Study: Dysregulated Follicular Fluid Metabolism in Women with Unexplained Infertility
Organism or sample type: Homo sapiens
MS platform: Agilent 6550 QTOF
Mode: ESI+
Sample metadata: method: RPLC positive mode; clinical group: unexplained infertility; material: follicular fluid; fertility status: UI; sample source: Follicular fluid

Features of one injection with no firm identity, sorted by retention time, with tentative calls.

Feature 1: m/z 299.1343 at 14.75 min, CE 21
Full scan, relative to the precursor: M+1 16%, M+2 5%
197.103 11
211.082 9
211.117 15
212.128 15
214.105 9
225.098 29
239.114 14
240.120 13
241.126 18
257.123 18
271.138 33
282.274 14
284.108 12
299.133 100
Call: Precursor loses CO to 271.138, C2H2O to 257.123, C2H4O2 to 239.114. Tentative formulas, best first: C12H19N4O5+ 0.28.

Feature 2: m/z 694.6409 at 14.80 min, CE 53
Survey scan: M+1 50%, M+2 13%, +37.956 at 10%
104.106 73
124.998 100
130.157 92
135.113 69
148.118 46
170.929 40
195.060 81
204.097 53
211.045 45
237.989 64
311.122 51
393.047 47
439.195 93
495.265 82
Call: Best ion formula, uncertain: C47H84NO2+. This scan alone may not settle the call. Much of the strong signal is not assigned to this ion.

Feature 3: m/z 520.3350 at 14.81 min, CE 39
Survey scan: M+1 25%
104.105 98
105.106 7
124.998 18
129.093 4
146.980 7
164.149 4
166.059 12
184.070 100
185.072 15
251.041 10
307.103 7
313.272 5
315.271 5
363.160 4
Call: Ion formula C26H51NO7P+; adduct and structure open. This scan alone may not settle the call.

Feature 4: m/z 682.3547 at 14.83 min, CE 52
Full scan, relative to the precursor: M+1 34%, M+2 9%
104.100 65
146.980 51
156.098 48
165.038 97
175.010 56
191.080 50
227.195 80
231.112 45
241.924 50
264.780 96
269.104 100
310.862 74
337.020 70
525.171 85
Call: No confident match or formula.

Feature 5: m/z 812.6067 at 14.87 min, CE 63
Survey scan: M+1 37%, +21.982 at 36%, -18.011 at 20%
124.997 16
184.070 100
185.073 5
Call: Ion formula C46H87NO8P+; adduct and structure open. This scan alone may not settle the call.

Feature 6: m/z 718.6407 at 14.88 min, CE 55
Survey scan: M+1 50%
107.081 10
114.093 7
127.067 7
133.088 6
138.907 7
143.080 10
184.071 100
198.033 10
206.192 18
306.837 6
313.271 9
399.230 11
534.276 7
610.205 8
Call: Small ions: 143.080 C6H11N2O2+, 107.081 C3H11N2O2+.

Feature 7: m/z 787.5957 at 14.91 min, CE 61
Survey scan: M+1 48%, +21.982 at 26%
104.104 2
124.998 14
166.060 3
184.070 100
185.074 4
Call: Best ion formula, uncertain: C44H85NO8P+. What was isolated is the M+1 isotope of that ion.

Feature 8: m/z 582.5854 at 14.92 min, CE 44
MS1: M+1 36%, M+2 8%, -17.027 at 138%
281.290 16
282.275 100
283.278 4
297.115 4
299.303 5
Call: Best ion formula, uncertain: C36H76N3O2+. Another ion of the same compound would help confirm this. Much of the strong signal is not assigned to this ion.

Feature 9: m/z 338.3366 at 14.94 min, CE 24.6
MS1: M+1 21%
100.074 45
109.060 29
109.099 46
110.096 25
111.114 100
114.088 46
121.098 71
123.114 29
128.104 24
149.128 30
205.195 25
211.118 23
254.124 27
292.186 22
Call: Not annotated.

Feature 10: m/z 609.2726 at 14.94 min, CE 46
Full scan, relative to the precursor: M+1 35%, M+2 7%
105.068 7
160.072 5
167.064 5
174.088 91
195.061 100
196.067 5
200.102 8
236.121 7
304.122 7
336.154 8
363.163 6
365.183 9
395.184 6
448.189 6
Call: Ion formula C33H41N2O9+; adduct and structure open.

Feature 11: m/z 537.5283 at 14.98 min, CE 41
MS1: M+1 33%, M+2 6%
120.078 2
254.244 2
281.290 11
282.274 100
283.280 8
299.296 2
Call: Ion formula C34H69N2O2+; adduct and structure open. This scan alone may not settle the call. Much of the strong signal is not assigned to this ion.

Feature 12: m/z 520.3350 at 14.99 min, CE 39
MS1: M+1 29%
102.089 5
104.105 96 C5H14NO+
124.998 41 C2H6O4P+
146.980 15
166.061 9 C5H13NO3P+
184.070 100
185.072 4
258.103 7
282.798 4
306.118 5
307.105 13
313.263 4
363.163 5
419.224 4
Call: Ion formula C26H51NO7P+; adduct and structure open. This scan alone may not settle the call.

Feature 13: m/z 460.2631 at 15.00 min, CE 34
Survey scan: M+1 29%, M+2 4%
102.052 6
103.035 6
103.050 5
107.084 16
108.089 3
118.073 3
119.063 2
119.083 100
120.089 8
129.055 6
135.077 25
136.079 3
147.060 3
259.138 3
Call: Best ion formula, uncertain: C26H38NO6+. This scan alone may not settle the call. Much of the strong signal is not assigned to this ion.

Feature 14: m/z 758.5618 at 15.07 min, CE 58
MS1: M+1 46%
124.997 16
166.059 3
184.071 100 C5H15NO4P+
Call: Ion C42H81NO8P+, likely [M+H]+ of C42H80NO8P; structure open.

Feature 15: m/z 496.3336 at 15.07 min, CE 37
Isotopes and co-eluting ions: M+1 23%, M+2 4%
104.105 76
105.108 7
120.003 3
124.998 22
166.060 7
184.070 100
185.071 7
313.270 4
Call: Ion formula C24H51NO7P+; adduct and structure open. This scan alone may not settle the call.

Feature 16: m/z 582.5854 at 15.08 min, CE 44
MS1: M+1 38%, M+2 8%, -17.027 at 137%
281.291 8 C18H37N2+
282.275 100 C18H36NO+
283.279 3
Call: Best ion formula, uncertain: C36H76N3O2+.
Possible structures for C36H72N2O2 [M+NH4]+ (probability): N-[2-(hexadecanoylamino)ethyl]octadecanamide, CCCCCCCCCCCCCCCCCC(=O)NCCNC(=O)CCCCCCCCCCCCCCC 43%; other 57%

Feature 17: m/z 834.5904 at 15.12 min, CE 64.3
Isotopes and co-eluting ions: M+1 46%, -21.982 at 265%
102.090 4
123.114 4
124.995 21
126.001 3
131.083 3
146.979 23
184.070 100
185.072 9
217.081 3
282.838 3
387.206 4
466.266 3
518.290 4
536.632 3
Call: Best ion formula, uncertain: C46H86NNaO8P+. Another ion of the same compound would help confirm this.

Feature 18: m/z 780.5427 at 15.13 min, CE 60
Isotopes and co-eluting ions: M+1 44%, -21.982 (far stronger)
114.088 10
121.062 10 C6H10NaO+
124.997 33
146.979 37
166.060 6
169.080 7
184.070 100
191.173 6
207.058 5
254.828 6
265.116 7 C9H23NaO5P+
344.868 5
479.123 7
691.021 9
Call: Best ion formula, uncertain: C42H80NNaO8P+. Another ion of the same compound would help confirm this.

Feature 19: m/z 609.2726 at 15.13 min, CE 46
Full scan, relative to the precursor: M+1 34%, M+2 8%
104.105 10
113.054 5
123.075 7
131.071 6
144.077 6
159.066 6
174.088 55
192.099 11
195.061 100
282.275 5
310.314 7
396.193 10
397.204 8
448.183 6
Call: Ion formula C33H41N2O9+; adduct and structure open. This scan alone may not settle the call.

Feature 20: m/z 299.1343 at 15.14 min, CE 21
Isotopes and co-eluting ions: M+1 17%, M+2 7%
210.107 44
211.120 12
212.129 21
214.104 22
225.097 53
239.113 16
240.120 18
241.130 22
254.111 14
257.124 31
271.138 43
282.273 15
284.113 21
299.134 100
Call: Precursor loses C2H2O to 257.124, C2H4O2 to 239.113. Tentative formulas, best first: C12H19N4O5+ 0.25; C10H24N2O6P+ 0.11.

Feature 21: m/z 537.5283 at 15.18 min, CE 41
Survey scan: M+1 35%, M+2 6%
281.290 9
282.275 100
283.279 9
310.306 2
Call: Ion formula C34H69N2O2+; adduct and structure open. This scan alone may not settle the call. Much of the strong signal is not assigned to this ion.

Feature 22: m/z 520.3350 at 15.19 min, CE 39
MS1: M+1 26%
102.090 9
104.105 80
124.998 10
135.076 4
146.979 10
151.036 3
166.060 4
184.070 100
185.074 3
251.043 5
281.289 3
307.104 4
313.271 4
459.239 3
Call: Ion formula C26H51NO7P+; adduct and structure open. This scan alone may not settle the call.

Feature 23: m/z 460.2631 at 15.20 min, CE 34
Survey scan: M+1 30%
107.083 16
111.043 6 C6H7O2+
119.084 100 C9H11+
120.084 5
129.049 4
131.047 3
135.078 24
146.100 4
167.093 7
168.085 4
258.041 4
271.148 5
377.140 6
415.181 4
Call: Ion formula C26H38NO6+; adduct and structure open. This scan alone may not settle the call.

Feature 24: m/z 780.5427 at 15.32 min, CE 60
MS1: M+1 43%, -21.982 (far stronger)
104.106 13 C5H14NO+
109.097 9
117.088 4
124.997 12
125.131 4 C9H17+
146.978 18
161.107 4
184.069 100
199.027 3
261.222 5
264.264 5 C16H35NNa+
337.265 6
444.213 6 C21H35NO7P+
611.207 5
Call: Best ion formula, uncertain: C42H80NNaO8P+. Another ion of the same compound would help confirm this.

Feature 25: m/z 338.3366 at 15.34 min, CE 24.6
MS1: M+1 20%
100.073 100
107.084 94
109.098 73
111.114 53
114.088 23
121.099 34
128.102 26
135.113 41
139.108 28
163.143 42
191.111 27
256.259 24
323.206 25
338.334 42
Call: Small ions: 107.084 C8H11+.

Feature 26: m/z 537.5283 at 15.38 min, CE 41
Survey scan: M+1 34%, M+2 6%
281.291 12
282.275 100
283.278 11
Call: Ion formula C34H69N2O2+; adduct and structure open. This scan alone may not settle the call. Much of the strong signal is not assigned to this ion.

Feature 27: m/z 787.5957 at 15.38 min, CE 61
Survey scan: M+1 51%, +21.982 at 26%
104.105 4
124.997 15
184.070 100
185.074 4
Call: Best ion formula, uncertain: C44H85NO8P+. What was isolated is the M+1 isotope of that ion.

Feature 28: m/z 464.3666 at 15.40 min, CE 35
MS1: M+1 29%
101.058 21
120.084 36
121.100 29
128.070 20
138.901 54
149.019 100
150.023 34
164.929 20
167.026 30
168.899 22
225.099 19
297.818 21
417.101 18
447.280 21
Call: Small ions: 128.070 C6H10NO2+, 121.100 C9H13+.

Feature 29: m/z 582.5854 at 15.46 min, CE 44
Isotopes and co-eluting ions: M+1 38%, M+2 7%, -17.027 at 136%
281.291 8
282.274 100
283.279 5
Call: Best ion formula, uncertain: C36H76N3O2+. Another ion of the same compound would help confirm this. Much of the strong signal is not assigned to this ion.
